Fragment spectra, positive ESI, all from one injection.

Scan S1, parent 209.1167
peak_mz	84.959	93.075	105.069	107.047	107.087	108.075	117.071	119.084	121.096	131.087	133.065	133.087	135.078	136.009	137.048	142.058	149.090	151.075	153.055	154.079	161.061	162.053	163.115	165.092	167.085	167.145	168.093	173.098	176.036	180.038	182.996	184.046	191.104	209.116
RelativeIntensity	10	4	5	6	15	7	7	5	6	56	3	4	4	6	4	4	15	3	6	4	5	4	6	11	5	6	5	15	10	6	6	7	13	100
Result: The ion is C12H17O3+. tR 2.3 min.

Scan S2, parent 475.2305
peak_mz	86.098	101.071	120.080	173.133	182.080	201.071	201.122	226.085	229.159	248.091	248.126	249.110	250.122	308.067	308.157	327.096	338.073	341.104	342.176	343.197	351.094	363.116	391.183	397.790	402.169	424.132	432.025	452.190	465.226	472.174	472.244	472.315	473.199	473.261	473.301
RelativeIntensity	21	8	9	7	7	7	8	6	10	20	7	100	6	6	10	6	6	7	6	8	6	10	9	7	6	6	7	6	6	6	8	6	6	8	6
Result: Small ions: 173.133 C13H17+, 101.071 C4H9N2O+. tR 2.4 min.

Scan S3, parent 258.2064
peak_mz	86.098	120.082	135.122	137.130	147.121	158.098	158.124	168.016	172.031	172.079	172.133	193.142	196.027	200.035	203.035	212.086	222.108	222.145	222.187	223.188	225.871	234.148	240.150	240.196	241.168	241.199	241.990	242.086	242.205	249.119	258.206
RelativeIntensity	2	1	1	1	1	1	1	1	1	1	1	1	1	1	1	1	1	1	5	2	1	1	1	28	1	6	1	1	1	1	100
assignment	-	-	-	-	-	-	-	-	-	-	-	-	-	-	-	-	-	-	-	-	-	-	-	C14H26NO2+ (H2O lost)	-	-	-	-	-	-	C14H28NO3+ (precursor)
Result: Likely formula C14H27NO3 ([M+H]+, ion C14H28NO3+). This scan alone may not settle the call. Estimated probability 0.75. tR 2.4 min.

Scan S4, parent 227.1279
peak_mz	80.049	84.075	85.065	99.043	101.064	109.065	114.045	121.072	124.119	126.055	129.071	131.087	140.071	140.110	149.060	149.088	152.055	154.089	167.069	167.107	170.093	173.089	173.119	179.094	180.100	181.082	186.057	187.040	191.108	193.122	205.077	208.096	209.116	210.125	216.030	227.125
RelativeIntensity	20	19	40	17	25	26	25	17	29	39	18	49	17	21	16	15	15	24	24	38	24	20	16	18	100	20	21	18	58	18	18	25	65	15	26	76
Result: Tentative composition C12H19O4+. tR 2.4 min.

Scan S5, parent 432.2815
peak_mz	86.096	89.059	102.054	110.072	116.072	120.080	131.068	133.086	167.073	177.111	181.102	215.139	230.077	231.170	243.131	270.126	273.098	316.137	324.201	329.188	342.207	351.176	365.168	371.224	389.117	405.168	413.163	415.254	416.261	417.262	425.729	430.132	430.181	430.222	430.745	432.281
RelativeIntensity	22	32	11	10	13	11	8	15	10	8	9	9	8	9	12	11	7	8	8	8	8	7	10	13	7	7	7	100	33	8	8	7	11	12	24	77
assignment	-	C4H9O2+	-	-	-	-	-	C6H13O3+	-	C8H17O4+	C14H13+	-	-	-	-	-	-	-	-	-	-	-	-	-	-	-	-	C18H39O10+ (NH3 lost)	-	-	-	-	-	-	-	C18H42NO10+ (precursor)
Result: Tentative composition C18H42NO10+. This scan alone may not settle the call. Estimated probability 0.69. tR 2.4 min.

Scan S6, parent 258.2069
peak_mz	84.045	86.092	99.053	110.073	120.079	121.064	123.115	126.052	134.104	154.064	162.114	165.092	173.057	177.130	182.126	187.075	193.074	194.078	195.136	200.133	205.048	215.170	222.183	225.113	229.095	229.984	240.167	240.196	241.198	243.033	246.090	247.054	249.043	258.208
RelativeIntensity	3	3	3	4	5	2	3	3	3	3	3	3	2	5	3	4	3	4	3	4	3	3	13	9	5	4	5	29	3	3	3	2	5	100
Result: Likely formula C14H27NO3 ([M+H]+, ion C14H28NO3+). tR 2.5 min.

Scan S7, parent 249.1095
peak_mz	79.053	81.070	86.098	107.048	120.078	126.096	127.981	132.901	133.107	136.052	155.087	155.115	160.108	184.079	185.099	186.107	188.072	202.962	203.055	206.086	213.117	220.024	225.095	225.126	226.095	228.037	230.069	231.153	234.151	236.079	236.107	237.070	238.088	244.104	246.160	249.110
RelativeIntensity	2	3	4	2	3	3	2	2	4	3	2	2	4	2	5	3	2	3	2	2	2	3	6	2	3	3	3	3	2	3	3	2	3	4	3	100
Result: The ion is C12H18NaO4+. Another ion of the same compound would help confirm this. tR 2.3 min.

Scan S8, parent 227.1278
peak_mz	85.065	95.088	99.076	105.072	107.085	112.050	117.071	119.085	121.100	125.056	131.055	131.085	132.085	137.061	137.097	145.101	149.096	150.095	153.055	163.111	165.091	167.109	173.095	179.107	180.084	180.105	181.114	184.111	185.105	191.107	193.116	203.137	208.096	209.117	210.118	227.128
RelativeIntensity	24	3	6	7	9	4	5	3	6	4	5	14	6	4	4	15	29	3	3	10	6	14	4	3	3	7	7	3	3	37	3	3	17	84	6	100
assignment	C5H9O+	-	-	-	C8H11+	-	C9H9+	-	C9H13+	-	-	C10H11+ (C2H8O4 lost)	-	C8H9O2+ (C4H10O2 lost)	C9H13O+ (C3H6O3 lost)	C11H13+ (CH6O4 lost)	C10H13O+ (C2H6O3 lost)	-	C8H9O3+ (C4H10O lost)	C11H15O+ (CH2O2 + H2O lost)	C10H13O2+ (C2H6O2 lost)	-	C12H13O+ (3 H2O lost)	-	-	-	-	-	-	C12H15O2+ (2 H2O lost)	-	-	-	C12H17O3+ (H2O lost)	-	C12H19O4+ (precursor)
Result: Tentatively 12-hydroxyjasmonic acid, O=C(O)CC1CCC(=O)C1CC=CCCO or a related isomer (C12H18O4, [M+H]+). Estimated probability 0.69. tR 2.3 min.
Candidates for C12H18O4 [M+H]+, with the chance of each: 12-hydroxyjasmonic acid, O=C(O)CC1CCC(=O)C1CC=CCCO (0.45); 4'-hydroxyjasmonic acid, CC(O)C=CCC1C(=O)CCC1CC(=O)O (0.03); something else (0.52)

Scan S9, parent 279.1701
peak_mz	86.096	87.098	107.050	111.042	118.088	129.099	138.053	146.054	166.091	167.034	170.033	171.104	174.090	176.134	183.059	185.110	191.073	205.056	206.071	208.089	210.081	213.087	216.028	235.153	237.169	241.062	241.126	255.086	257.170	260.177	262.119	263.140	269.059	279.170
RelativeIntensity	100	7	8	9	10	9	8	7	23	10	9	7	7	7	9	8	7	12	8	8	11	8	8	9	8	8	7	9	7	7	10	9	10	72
assignment	C5H12N+	-	C7H7O+	-	-	-	C7H8NO2+	-	-	-	-	-	C11H12NO+	-	-	-	-	-	-	-	-	-	-	-	-	-	-	-	-	-	-	C14H19N2O3+ (CH4 lost)	-	C15H23N2O3+ (precursor)
Result: Likely formula C15H22N2O3 ([M+H]+, ion C15H23N2O3+). Class: Carboxylic acids and derivatives. Estimated probability 0.89. tR 2.3 min.

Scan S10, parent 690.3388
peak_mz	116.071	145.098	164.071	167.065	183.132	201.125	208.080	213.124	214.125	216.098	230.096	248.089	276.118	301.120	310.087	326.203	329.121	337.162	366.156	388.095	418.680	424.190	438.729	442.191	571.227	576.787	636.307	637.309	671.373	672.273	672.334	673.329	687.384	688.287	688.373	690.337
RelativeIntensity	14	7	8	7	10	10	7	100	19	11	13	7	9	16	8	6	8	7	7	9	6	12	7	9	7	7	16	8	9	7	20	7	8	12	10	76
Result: Neutral losses: 3 H2O to 636.307. Small ions: 116.071 C5H10NO2+. tR 2.3 min.

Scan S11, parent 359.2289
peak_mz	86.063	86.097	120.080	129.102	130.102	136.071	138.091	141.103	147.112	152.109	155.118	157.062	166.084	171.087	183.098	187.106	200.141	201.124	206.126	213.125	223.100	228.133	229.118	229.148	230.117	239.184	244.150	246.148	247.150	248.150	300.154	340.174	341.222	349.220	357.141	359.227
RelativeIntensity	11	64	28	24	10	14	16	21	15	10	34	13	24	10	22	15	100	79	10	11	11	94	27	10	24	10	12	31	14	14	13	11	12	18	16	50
assignment	-	C5H12N+	C8H10N+	C6H13N2O+	-	C3H10N3O3+	C8H12NO+	C7H13N2O+	C6H15N2O2+	-	C8H15N2O+	-	-	C6H11N4O2+	C5H15N2O5+	C8H15N2O3+	-	C9H17N2O3+	-	-	-	C10H18N3O3+	C10H17N2O4+	-	C14H16NO2+	-	-	C15H20NO2+	-	C11H22NO5+	C13H22N3O5+ (C3H9N lost)	-	-	-	-	C16H31N4O5+ (precursor)
Result: Tentative composition C16H31N4O5+. Estimated probability 0.82. tR 2.4 min.
Candidates for C16H30N4O5 [M+H]+, with the chance of each: Leu-Asn-Ile, CCC(C)C(NC(=O)C(CC(N)=O)NC(=O)C(N)CC(C)C)C(=O)O (0.15); Ile-Asn-Ile, CCC(C)C(N)C(=O)NC(CC(N)=O)C(=O)NC(C(=O)O)C(C)CC (0.12); Ile-Asn-Leu, CCC(C)C(N)C(=O)NC(CC(N)=O)C(=O)NC(CC(C)C)C(=O)O (0.11); Leu-Asn-Leu, CC(C)CC(N)C(=O)NC(CC(N)=O)C(=O)NC(CC(C)C)C(=O)O (0.10); Asn-Leu-Leu, CC(C)CC(NC(=O)C(CC(C)C)NC(=O)C(N)CC(N)=O)C(=O)O (0.03); something else (0.49)

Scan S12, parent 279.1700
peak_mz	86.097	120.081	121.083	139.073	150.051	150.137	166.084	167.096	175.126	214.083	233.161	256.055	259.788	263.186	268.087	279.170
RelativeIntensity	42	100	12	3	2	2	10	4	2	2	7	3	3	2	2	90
assignment	C5H12N+	C8H10N+	-	-	-	-	-	-	-	-	-	-	-	-	-	C15H23N2O3+ (precursor)
Result: Tentatively H-Ile-Phe, CCC(C)C(N)C(=O)NC(Cc1ccccc1)C(=O)O or a related isomer (C15H22N2O3, [M+H]+). Class: Carboxylic acids and derivatives. This scan alone may not settle the call. Estimated probability 0.69. tR 2.5 min.
Candidates for C15H22N2O3 [M+H]+, with the chance of each: H-Ile-Phe, CCC(C)C(N)C(=O)NC(Cc1ccccc1)C(=O)O (0.26); H-Leu-Phe-OH, CC(C)CC(N)C(=O)NC(Cc1ccccc1)C(=O)O (0.16); something else (0.58)

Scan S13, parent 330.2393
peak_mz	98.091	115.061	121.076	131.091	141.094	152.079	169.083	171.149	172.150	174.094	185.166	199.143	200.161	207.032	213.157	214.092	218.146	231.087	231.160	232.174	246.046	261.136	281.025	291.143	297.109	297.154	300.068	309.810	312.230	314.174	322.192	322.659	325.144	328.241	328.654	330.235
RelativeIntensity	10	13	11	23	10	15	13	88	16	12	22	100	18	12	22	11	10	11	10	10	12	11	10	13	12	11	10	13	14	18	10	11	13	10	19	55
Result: The ion is C16H32N3O4+. This scan alone may not settle the call. tR 2.3 min.

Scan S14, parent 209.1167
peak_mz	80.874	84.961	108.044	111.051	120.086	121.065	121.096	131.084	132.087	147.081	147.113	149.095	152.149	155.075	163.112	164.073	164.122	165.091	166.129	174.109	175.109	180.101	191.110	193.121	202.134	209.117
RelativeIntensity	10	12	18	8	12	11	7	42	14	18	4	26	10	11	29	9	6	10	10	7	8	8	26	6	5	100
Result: Likely formula C12H16O3 ([M+H]+, ion C12H17O3+). tR 2.3 min.

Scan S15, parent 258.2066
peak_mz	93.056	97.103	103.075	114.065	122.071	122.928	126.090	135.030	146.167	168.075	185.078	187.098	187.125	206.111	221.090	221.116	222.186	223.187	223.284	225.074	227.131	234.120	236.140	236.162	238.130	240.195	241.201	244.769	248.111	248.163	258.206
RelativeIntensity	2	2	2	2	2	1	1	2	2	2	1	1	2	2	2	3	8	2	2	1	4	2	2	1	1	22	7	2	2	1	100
assignment	C3H9O3+	-	C5H11O2+	-	-	-	-	-	-	-	-	-	-	-	-	-	C14H24NO+ (2 H2O lost)	-	-	-	-	-	-	-	-	C14H26NO2+ (H2O lost)	-	-	-	-	C14H28NO3+ (precursor)
Result: Likely formula C14H27NO3 ([M+H]+, ion C14H28NO3+). Estimated probability 0.84. tR 2.4 min.

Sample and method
Organism: Mus musculus
MS platform: maXis
Sample: material: cecum
Project: CalTech murine model autism study
